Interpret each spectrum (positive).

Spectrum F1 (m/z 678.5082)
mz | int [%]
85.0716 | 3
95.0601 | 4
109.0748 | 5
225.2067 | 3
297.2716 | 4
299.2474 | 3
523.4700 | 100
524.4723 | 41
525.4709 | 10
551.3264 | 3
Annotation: Best ion formula, uncertain: C36H73NO8P+. It comes off at 6.7 min.

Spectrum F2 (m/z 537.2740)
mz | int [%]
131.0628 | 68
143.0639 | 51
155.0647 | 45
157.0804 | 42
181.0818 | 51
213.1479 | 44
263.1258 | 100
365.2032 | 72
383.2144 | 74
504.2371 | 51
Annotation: No formula scored well. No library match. It comes off at 3.3 min.

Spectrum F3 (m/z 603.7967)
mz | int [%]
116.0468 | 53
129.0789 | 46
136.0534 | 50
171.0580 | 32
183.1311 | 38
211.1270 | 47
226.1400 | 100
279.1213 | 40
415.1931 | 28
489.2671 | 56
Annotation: No formula scored well. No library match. It comes off at 3.0 min.

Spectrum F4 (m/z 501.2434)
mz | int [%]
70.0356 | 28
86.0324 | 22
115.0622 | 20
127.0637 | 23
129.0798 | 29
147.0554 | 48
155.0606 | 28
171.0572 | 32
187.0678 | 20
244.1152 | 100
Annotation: Low-mass fragments fit 155.0606 C10H7N2+. No formula scored well. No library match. It comes off at 2.5 min.

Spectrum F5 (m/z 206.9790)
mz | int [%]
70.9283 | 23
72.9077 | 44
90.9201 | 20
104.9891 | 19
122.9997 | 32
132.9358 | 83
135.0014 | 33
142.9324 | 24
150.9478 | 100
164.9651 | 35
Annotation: Reads as inorganic or metal-containing ion. (p = 0.80). It comes off at 10.0 min.

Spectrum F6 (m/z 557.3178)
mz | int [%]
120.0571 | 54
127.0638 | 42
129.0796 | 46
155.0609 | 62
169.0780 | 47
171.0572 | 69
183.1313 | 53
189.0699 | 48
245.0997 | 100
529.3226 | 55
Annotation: Losses from the precursor: CO to 529.3226. Low-mass fragments fit 155.0609 C10H7N2+. No formula scored well. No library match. It comes off at 2.8 min.

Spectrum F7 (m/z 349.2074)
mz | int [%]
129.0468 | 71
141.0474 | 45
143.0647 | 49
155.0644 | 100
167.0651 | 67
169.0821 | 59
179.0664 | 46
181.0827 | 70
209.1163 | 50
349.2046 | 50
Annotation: No formula scored well. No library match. It comes off at 4.3 min.

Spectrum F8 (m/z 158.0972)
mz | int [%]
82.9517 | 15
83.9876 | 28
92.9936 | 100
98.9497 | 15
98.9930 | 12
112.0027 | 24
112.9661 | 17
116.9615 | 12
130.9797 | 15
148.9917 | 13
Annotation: No formula scored well. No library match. It comes off at 1.0 min.

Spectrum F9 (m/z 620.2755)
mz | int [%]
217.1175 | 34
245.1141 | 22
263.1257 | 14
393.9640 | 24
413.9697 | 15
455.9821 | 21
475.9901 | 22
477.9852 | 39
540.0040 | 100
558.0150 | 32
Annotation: Best ion formula, uncertain: C29H42N5O8S+. This spectrum alone may not be enough to confirm it. Much of the strong signal is not assigned to this ion. It comes off at 3.1 min.

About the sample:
Source: Bacillus sp.
MS platform: impact HD
Run details: setting: human skin isolate; medium: TSB; material: culture extract of skin isolate; extract: SPE HLB, 100% MeOH elution
Title: Human Skin Microbiome Isolates
Keywords: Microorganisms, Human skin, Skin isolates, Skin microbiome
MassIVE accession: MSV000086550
